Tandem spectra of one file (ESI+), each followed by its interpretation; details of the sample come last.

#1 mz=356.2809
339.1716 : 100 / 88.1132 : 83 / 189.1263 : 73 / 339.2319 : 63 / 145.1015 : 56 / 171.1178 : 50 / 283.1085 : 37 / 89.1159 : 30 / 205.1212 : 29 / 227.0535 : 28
Low-mass fragments fit 145.1015 C11H13+, 88.1132 C5H14N+. No confident formula. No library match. Eluted at 1.2 min.

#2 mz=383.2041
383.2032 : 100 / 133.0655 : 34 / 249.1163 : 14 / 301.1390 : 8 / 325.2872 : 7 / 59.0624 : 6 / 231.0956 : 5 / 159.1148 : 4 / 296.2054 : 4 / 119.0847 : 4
The ion is C18H32NaO7+. Another ion of the same compound would help confirm this. Eluted at 1.2 min.

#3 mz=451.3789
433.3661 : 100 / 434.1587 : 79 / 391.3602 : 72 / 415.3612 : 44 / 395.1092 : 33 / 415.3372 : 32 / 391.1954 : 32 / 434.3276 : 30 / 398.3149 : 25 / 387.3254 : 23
Tentative composition C28H51O4+. Eluted at 1.2 min.

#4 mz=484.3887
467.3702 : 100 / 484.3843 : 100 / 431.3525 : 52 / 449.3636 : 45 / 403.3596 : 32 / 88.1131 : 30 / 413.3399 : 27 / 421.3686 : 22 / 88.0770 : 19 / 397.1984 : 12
Low-mass fragments fit 88.1131 C5H14N+. No confident formula. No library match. Eluted at 1.2 min.

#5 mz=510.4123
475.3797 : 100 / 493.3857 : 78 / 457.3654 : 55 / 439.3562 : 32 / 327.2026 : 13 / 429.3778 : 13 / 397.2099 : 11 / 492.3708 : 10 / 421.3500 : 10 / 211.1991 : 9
Tentative composition C30H56NO5+. A better scan would help confirm this. Eluted at 1.2 min.
Ranked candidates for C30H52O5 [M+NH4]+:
- CC(CCC(O)C(C)(C)O)C1CCC2(C)C3=C(CC(O)C12C)C1(C)CC(O)C(O)C(C)(C)C1CC3: 0.15
- not listed: 0.85
Annotated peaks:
- 327.2026 C17H29NO5+•
- 439.3562 C30H47O2+
- 457.3654 C30H49O3+
- 475.3797 C30H51O4+

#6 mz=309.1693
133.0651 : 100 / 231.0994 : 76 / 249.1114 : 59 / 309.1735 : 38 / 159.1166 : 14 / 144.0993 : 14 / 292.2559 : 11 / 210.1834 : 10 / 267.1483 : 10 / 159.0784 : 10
Tentative composition C17H25O5+. A better scan would help confirm this. Eluted at 1.2 min.
Annotated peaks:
- 133.0651 C9H9O+
- 159.1166 C12H15+
- 249.1114 C14H17O4+
- 309.1735 precursor

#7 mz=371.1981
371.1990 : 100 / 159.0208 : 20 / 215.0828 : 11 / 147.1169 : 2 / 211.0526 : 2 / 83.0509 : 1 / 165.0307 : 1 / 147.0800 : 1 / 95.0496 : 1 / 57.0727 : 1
Likely metal adduct ion. Eluted at 1.2 min.

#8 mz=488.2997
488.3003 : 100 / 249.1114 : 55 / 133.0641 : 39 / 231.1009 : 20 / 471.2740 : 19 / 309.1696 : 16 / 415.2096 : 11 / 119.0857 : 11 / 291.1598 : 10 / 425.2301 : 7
Tentative composition C28H42NO6+. Eluted at 1.2 min.
Annotated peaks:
- 119.0857 C9H11+
- 133.0641 C9H9O+
- 231.1009 C14H15O3+
- 249.1114 C14H17O4+
- 291.1598 C17H23O4+
- 309.1696 C17H25O5+
- 415.2096 C24H31O6+
- 425.2301 C26H33O5+
- 471.2740 C28H39O6+
- 488.3003 precursor

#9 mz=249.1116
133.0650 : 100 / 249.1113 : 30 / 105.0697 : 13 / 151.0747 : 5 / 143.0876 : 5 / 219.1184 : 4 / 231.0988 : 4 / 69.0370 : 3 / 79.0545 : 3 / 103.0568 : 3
Likely formula C14H16O4 ([M+H]+, ion C14H17O4+). A better scan would help confirm this. Eluted at 1.2 min.
Annotated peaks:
- 105.0697 C8H9+
- 133.0650 C9H9O+
- 151.0747 C9H11O2+
- 249.1113 precursor

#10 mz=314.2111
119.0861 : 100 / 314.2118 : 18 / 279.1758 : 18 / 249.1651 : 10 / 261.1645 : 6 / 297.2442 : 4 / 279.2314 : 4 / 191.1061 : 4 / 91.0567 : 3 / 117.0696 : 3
Likely formula C20H24O2 ([M+NH4]+, ion C20H28NO2+). Eluted at 1.2 min.
Annotated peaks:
- 119.0861 C9H11+
- 249.1651 C19H21+
- 261.1645 C20H21+
- 279.1758 C20H23O+
- 314.2118 precursor

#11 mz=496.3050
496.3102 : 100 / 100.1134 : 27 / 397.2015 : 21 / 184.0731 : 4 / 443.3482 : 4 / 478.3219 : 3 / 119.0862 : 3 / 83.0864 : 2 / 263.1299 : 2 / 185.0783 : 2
Low-mass fragments fit 119.0862 C9H11+, 83.0864 C6H11+. No confident formula. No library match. Eluted at 1.3 min.

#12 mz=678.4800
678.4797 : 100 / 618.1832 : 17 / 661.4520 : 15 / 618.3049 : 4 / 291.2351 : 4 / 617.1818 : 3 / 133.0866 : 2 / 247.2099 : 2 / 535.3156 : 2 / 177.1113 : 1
Tentative composition C35H68NO11+. Eluted at 1.3 min.

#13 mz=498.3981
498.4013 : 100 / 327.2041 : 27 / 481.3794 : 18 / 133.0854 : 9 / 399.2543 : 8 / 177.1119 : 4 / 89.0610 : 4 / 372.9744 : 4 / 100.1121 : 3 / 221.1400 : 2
The ion is C25H56NO8+. A better scan would help confirm this. Eluted at 1.3 min.

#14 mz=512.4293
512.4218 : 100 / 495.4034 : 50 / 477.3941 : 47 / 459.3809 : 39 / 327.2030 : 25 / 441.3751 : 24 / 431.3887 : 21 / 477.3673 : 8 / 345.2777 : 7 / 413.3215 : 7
Precursor loses NH3 to 495.4034, H2O + NH3 to 477.3941. Formula candidates: C30H58NO5+ 0.86. If C30H58NO5+: peaks explained: 495.4034 C30H55O5+, 477.3941 C30H53O4+, 459.3809 C30H51O3+, 441.3751 C30H49O2+, 431.3887 C29H51O2+. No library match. Eluted at 1.3 min.

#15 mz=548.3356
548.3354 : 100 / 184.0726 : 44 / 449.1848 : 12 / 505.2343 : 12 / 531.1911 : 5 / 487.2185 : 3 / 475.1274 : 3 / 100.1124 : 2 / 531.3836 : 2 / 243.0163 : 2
Tentative composition C27H51NO8P+. Eluted at 1.3 min.
Annotated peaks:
- 100.1124 C6H14N+
- 184.0726 C5H15NO4P+
- 548.3354 precursor

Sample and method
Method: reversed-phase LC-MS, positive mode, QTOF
Run type: pooled QC
Project: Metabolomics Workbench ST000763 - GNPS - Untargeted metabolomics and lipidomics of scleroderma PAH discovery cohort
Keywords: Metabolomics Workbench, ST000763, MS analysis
